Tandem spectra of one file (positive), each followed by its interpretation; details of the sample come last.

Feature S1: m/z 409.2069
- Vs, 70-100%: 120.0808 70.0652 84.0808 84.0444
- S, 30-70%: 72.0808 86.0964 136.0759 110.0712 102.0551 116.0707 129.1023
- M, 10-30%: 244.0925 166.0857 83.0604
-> Low-mass fragments fit 136.0759 C8H10NO+, 129.1023 C6H13N2O+, 120.0808 C8H10N+, 116.0707 C5H10NO2+, 110.0712 C5H8N3+, 102.0551 C4H8NO2+, 86.0964 C5H12N+, 84.0808 C5H10N+, 84.0444 C4H6NO+, 83.0604 C4H7N2+, 72.0808 C4H10N+, 70.0652 C4H8N+. No formula scored well. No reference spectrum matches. It comes off at 1.7 min.

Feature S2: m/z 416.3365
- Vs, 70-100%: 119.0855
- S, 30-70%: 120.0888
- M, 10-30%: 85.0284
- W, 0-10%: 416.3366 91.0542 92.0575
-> Composition C23H46NO5+; not identified further. Class: Fatty Acyls. A better scan would help confirm this. Estimated probability 0.96. It comes off at 2.8 min.
Annotated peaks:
  85.0284 C4H5O2+
  91.0542 C7H7+
  119.0855 C9H11+
  416.3366 C23H46NO5+ precursor

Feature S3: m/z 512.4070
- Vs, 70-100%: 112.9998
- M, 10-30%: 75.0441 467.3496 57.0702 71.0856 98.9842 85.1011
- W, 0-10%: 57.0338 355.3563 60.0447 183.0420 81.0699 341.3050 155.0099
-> Neutral losses: C2H7N to 467.3496. Low-mass fragments fit 85.1011 C6H13+, 81.0699 C6H9+, 75.0441 C3H7O2+, 71.0856 C5H11+, 60.0447 C2H6NO+, 57.0702 C4H9+, 57.0338 C3H5O+. No formula scored well. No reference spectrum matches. It comes off at 4.0 min.

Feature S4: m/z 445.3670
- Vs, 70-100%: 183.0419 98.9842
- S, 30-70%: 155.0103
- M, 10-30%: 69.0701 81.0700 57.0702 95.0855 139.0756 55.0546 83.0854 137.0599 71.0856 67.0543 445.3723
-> Composition C29H49O3+; not identified further. A better scan would help confirm this. Much of the strong signal is not assigned to this ion. It comes off at 4.2 min.

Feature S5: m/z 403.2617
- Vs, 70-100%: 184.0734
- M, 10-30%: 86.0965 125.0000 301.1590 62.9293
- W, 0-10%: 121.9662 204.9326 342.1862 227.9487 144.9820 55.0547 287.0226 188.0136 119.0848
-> Low-mass fragments fit 86.0965 C5H12N+. Tentative formulas, best first: C20H39N2O4S+, score 0.23. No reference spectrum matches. It comes off at 5.6 min.

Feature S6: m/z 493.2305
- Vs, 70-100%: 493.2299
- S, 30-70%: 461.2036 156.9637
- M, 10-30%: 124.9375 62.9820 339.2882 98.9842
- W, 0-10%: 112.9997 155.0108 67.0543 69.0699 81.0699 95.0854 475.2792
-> Neutral losses: CH4O to 461.2036. Low-mass fragments fit 95.0854 C7H11+, 81.0699 C6H9+, 69.0699 C5H9+, 67.0543 C5H7+. No formula scored well. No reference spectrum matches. It comes off at 5.6 min.

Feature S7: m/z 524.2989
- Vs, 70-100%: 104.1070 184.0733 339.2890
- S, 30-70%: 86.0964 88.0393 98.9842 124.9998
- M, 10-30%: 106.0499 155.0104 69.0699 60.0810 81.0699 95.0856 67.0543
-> Tentative formulas, best first: C24H47NO9P+, score 0.55. Top candidate: [M+H]+ of C24H46NO9P. If C24H47NO9P+: peaks explained: 339.2890 C21H39O3+, 184.0733 C5H15NO4P+, 155.0104 C3H8O5P+, 124.9998 C2H6O4P+, 106.0499 C3H8NO3+, 104.1070 C5H14NO+, 98.9842 H4O4P+, 95.0856 C7H11+, 88.0393 C3H6NO2+, 86.0964 C5H12N+, 81.0699 C6H9+, 69.0699 C5H9+, 67.0543 C5H7+, 60.0810 C3H10N+. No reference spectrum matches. It comes off at 5.8 min.

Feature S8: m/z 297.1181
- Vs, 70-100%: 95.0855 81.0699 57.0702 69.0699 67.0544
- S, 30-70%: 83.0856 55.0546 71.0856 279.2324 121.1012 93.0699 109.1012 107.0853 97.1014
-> Low-mass fragments fit 97.1014 C7H13+, 95.0855 C7H11+, 93.0699 C7H9+, 83.0856 C6H11+, 81.0699 C6H9+, 71.0856 C5H11+, 69.0699 C5H9+, 67.0544 C5H7+, 57.0702 C4H9+, 55.0546 C4H7+. No formula scored well. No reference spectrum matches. It comes off at 5.9 min.

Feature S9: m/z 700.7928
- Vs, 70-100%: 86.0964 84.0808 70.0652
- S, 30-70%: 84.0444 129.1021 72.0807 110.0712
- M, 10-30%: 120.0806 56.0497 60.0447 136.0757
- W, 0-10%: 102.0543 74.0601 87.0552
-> Low-mass fragments fit 136.0757 C8H10NO+, 129.1021 C6H13N2O+, 120.0806 C8H10N+, 110.0712 C5H8N3+, 102.0543 C4H8NO2+, 87.0552 C3H7N2O+, 86.0964 C5H12N+, 84.0808 C5H10N+, 84.0444 C4H6NO+, 74.0601 C3H8NO+, 72.0807 C4H10N+, 70.0652 C4H8N+, 60.0447 C2H6NO+, 56.0497 C3H6N+. No formula scored well. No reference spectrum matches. It comes off at 5.9 min.

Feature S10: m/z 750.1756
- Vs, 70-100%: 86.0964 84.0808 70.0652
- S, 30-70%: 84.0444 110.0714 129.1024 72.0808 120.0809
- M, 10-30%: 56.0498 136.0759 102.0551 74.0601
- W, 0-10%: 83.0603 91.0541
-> Low-mass fragments fit 136.0759 C8H10NO+, 129.1024 C6H13N2O+, 120.0809 C8H10N+, 110.0714 C5H8N3+, 102.0551 C4H8NO2+, 91.0541 C7H7+, 86.0964 C5H12N+, 84.0808 C5H10N+, 84.0444 C4H6NO+, 83.0603 C4H7N2+, 74.0601 C3H8NO+, 72.0808 C4H10N+, 70.0652 C4H8N+, 56.0498 C3H6N+. No formula scored well. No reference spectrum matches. It comes off at 6.0 min.

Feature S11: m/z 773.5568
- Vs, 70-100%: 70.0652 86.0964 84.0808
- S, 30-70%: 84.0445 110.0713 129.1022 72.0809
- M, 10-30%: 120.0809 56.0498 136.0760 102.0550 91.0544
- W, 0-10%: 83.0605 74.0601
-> Low-mass fragments fit 136.0760 C8H10NO+, 129.1022 C6H13N2O+, 120.0809 C8H10N+, 110.0713 C5H8N3+, 102.0550 C4H8NO2+, 91.0544 C7H7+, 86.0964 C5H12N+, 84.0808 C5H10N+, 84.0445 C4H6NO+, 83.0605 C4H7N2+, 74.0601 C3H8NO+, 72.0809 C4H10N+, 70.0652 C4H8N+, 56.0498 C3H6N+. No formula scored well. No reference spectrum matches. It comes off at 6.0 min.

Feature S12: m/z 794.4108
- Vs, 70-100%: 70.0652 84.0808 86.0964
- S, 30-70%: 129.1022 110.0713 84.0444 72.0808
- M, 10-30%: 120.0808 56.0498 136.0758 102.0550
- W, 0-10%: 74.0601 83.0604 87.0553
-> Low-mass fragments fit 136.0758 C8H10NO+, 129.1022 C6H13N2O+, 120.0808 C8H10N+, 110.0713 C5H8N3+, 102.0550 C4H8NO2+, 87.0553 C3H7N2O+, 86.0964 C5H12N+, 84.0808 C5H10N+, 84.0444 C4H6NO+, 83.0604 C4H7N2+, 74.0601 C3H8NO+, 72.0808 C4H10N+, 70.0652 C4H8N+, 56.0498 C3H6N+. No formula scored well. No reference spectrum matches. It comes off at 6.0 min.

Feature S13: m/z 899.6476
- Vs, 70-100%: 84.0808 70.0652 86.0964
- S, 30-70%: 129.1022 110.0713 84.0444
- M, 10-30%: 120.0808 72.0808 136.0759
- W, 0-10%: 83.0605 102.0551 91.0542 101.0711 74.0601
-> Low-mass fragments fit 136.0759 C8H10NO+, 129.1022 C6H13N2O+, 120.0808 C8H10N+, 110.0713 C5H8N3+, 102.0551 C4H8NO2+, 101.0711 C4H9N2O+, 91.0542 C7H7+, 86.0964 C5H12N+, 84.0808 C5H10N+, 84.0444 C4H6NO+, 83.0605 C4H7N2+, 74.0601 C3H8NO+, 72.0808 C4H10N+, 70.0652 C4H8N+. No formula scored well. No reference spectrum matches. It comes off at 6.1 min.

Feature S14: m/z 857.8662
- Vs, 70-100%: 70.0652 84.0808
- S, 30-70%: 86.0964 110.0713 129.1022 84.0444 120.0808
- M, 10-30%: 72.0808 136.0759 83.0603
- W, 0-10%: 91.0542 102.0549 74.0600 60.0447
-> Low-mass fragments fit 136.0759 C8H10NO+, 129.1022 C6H13N2O+, 120.0808 C8H10N+, 110.0713 C5H8N3+, 102.0549 C4H8NO2+, 91.0542 C7H7+, 86.0964 C5H12N+, 84.0808 C5H10N+, 84.0444 C4H6NO+, 83.0603 C4H7N2+, 74.0600 C3H8NO+, 72.0808 C4H10N+, 70.0652 C4H8N+, 60.0447 C2H6NO+. No formula scored well. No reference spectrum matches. It comes off at 6.1 min.

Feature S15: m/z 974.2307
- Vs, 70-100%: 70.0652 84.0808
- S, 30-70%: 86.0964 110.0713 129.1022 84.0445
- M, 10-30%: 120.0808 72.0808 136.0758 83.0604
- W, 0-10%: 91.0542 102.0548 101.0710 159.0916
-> Low-mass fragments fit 159.0916 C10H11N2+, 136.0758 C8H10NO+, 129.1022 C6H13N2O+, 120.0808 C8H10N+, 110.0713 C5H8N3+, 102.0548 C4H8NO2+, 101.0710 C4H9N2O+, 91.0542 C7H7+, 86.0964 C5H12N+, 84.0808 C5H10N+, 84.0445 C4H6NO+, 83.0604 C4H7N2+, 72.0808 C4H10N+, 70.0652 C4H8N+. No formula scored well. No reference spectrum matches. It comes off at 6.1 min.

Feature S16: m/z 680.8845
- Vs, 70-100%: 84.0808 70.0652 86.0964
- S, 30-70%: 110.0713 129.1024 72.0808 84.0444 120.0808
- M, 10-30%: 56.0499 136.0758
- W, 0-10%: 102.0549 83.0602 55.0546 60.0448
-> Low-mass fragments fit 136.0758 C8H10NO+, 129.1024 C6H13N2O+, 120.0808 C8H10N+, 110.0713 C5H8N3+, 102.0549 C4H8NO2+, 86.0964 C5H12N+, 84.0808 C5H10N+, 84.0444 C4H6NO+, 83.0602 C4H7N2+, 72.0808 C4H10N+, 70.0652 C4H8N+, 60.0448 C2H6NO+, 56.0499 C3H6N+, 55.0546 C4H7+. No formula scored well. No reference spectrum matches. It comes off at 6.1 min.

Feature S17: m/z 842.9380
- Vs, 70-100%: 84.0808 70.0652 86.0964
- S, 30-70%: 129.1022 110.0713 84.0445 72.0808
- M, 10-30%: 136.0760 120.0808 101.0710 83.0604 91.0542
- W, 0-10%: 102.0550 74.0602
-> Low-mass fragments fit 136.0760 C8H10NO+, 129.1022 C6H13N2O+, 120.0808 C8H10N+, 110.0713 C5H8N3+, 102.0550 C4H8NO2+, 101.0710 C4H9N2O+, 91.0542 C7H7+, 86.0964 C5H12N+, 84.0808 C5H10N+, 84.0445 C4H6NO+, 83.0604 C4H7N2+, 74.0602 C3H8NO+, 72.0808 C4H10N+, 70.0652 C4H8N+. No formula scored well. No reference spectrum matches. It comes off at 6.2 min.

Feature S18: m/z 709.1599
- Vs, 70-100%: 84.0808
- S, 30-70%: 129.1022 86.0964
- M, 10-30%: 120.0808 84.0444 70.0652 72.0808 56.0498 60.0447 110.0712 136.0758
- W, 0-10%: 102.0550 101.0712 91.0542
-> Low-mass fragments fit 136.0758 C8H10NO+, 129.1022 C6H13N2O+, 120.0808 C8H10N+, 110.0712 C5H8N3+, 102.0550 C4H8NO2+, 101.0712 C4H9N2O+, 91.0542 C7H7+, 86.0964 C5H12N+, 84.0808 C5H10N+, 84.0444 C4H6NO+, 72.0808 C4H10N+, 70.0652 C4H8N+, 60.0447 C2H6NO+, 56.0498 C3H6N+. No formula scored well. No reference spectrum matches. It comes off at 6.3 min.

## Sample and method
Source: Mus musculus
MS platform: Q Exactive
Study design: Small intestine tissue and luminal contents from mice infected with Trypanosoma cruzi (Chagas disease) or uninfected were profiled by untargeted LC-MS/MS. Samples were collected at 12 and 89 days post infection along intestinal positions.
Run details: setting: jejunum; method: C8 reverse phase, positive mode, Q Exactive ddMS2; treatment: uninfected control; material: small intestine tissue; health: healthy; distance from anus: 35 cm; time: 12 days post infection
Study: Mice GIMap Small-Intestine Positive
